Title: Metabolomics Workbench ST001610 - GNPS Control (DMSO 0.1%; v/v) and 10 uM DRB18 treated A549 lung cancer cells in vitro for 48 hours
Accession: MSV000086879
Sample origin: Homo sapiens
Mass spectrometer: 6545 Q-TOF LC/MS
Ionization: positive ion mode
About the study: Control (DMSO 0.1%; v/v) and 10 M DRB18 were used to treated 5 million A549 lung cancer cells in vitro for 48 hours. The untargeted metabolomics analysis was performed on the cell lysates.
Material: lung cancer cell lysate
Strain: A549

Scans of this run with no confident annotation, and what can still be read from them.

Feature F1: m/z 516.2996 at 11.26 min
1. 126.0221,100 (C2H8NO3S+)
2. 462.2708,59
3. 355.2650,36
4. 337.2512,30 (C24H33O+)
5. 208.0672,24
6. 463.2746,21
7. 480.2733,20
8. 338.2544,18 (C16H36NO6+)
9. 319.2400,18 (C24H31+)
10. 175.1508,10 (C10H23S+)
11. 125.0935,10
12. 161.1344,10
13. 157.0953,10
14. 452.2763,10
15. 464.2671,9 (C22H42NO7S+ (C4H4 lost))
16. 450.2654,9 (C25H40NO4S+ (CH6O3 lost))
17. 320.2432,9 (C16H34NO5+)
18. 187.1480,9 (C14H19+)
19. 215.1404,8
20. 309.2164,8
21. 481.2880,8
22. 302.1381,8
Result: Ion C26H46NO7S+, likely [M+H]+ of C26H45NO7S; structure open. Likely class: Steroids and steroid derivatives. Estimated probability 0.71.
Candidates for C26H45NO7S [M+H]+, with the chance of each: taurohyocholic acid, CC(CCC(=O)NCCS(=O)(=O)O)C1CCC2C3C(O)C(O)C4CC(O)CCC4(C)C3CCC12C: 0.16; CC(CCC(=O)NCCS(=O)(=O)O)C1CCC2C3(O)CCC4CC(O)CCC4(C)C3CC(O)C12C: 0.04; none of these: 0.80

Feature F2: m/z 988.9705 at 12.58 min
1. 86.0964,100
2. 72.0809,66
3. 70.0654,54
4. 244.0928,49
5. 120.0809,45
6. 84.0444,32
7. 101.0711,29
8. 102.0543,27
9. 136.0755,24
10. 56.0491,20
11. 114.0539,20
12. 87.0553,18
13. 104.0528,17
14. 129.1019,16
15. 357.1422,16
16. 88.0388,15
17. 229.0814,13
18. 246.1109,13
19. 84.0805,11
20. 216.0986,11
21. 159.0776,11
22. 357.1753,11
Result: Low-mass fragments fit 120.0809 C8H10N+, 102.0543 C4H8NO2+, 101.0711 C4H9N2O+, 88.0388 C3H6NO2+, 87.0553 C3H7N2O+, 86.0964 C5H12N+, 84.0805 C5H10N+, 84.0444 C4H6NO+, 72.0809 C4H10N+, 70.0654 C4H8N+, 56.0491 C3H6N+. Possible markers: 120.0809 (phenylalanine immonium), 86.0964 (leucine or isoleucine immonium), 84.0444 (glutamate or glutamine fragment). No confident formula. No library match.

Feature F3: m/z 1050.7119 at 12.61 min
1. 86.0961,100 (C5H12N+)
2. 72.0806,60 (C4H10N+)
3. 244.0919,54 (C9H14N3O5+)
4. 70.0649,47 (C4H8N+)
5. 84.0441,42 (C4H6NO+)
6. 120.0803,33 (C8H10N+)
7. 104.0524,25
8. 101.0707,22 (C4H9N2O+)
9. 136.0739,20 (C6H8N4+•)
10. 246.1087,20
11. 102.0545,18 (C4H8NO2+)
12. 87.0567,16
13. 229.0803,16
14. 357.1415,15
15. 84.0807,13 (C5H10N+)
16. 56.0483,12
17. 235.1076,12 (C12H15N2O3+)
18. 88.0396,12 (C3H6NO2+)
19. 245.0976,10
20. 357.1806,10
21. 129.1002,10
22. 187.0708,10 (C7H11N2O4+)
Result: Tentatively CCCCCCCCCCCCCC1CC(=O)NC(CCC(=O)O)C(=O)NC(CC(C)C)C(=O)NC(CC(C)C)C(=O)NC(CC(C)C)C(=O)NC(CC(=O)O)C(=O)NC(CC(C)C)C(=O)NC(C(C)C)C(=O)O1 or a related isomer (C54H95N7O13, [M+H]+). Estimated probability 0.50.

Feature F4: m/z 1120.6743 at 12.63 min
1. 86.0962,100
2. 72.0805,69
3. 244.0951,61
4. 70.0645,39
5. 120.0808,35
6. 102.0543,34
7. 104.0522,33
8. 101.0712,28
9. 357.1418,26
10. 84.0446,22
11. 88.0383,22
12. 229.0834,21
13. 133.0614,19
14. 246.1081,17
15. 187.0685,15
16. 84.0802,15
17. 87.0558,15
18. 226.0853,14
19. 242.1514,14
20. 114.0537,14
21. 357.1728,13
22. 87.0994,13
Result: Low-mass fragments fit 120.0808 C8H10N+, 102.0543 C4H8NO2+, 101.0712 C4H9N2O+, 88.0383 C3H6NO2+, 87.0558 C3H7N2O+, 86.0962 C5H12N+, 84.0802 C5H10N+, 84.0446 C4H6NO+, 72.0805 C4H10N+, 70.0645 C4H8N+. Possible markers: 120.0808 (phenylalanine immonium), 86.0962 (leucine or isoleucine immonium), 84.0446 (glutamate or glutamine fragment). No confident formula. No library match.

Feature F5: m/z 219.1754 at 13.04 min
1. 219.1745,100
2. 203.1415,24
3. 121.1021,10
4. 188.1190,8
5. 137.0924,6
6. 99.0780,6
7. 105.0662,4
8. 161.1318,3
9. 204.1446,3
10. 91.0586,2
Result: Best ion formula, uncertain: C15H23O+. A better scan would help confirm this.

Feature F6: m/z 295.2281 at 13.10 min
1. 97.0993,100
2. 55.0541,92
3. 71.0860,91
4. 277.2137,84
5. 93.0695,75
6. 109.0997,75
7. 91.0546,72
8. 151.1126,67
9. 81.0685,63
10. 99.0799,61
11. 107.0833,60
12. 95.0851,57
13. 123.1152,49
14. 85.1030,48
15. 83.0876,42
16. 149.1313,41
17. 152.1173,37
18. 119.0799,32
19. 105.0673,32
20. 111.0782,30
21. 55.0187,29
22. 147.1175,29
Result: Ion formula C18H31O3+; adduct and structure open.

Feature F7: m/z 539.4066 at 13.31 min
1. 270.2072,100 (C15H28NO3+)
2. 252.1970,73 (C15H26NO2+)
3. 152.1063,38 (C9H14NO+)
4. 271.2109,16
5. 253.1970,16
6. 257.1544,12 (C17H21O2+)
7. 170.1195,9
8. 137.1329,9 (C10H17+)
9. 179.1420,6 (C12H19O+)
10. 161.1331,5 (C12H17+)
11. 274.1859,4
12. 153.1088,4
13. 100.1122,4
14. 101.1122,3
15. 135.1133,3
16. 272.2039,3
17. 441.2797,2
18. 197.1539,2
19. 70.0648,2
20. 135.0814,2
21. 83.0856,2
22. 301.1167,2
Result: Best ion formula, uncertain: C30H55N2O6+. Estimated probability 0.70.

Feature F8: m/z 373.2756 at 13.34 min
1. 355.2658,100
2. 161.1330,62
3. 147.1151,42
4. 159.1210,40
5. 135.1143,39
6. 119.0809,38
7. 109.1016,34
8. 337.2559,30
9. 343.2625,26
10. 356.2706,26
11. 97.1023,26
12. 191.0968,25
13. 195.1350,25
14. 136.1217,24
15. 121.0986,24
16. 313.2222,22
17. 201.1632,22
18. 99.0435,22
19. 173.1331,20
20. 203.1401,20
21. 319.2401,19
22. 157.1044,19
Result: Ion formula C24H37O3+; adduct and structure open. Much of the strong signal is not assigned to this ion.
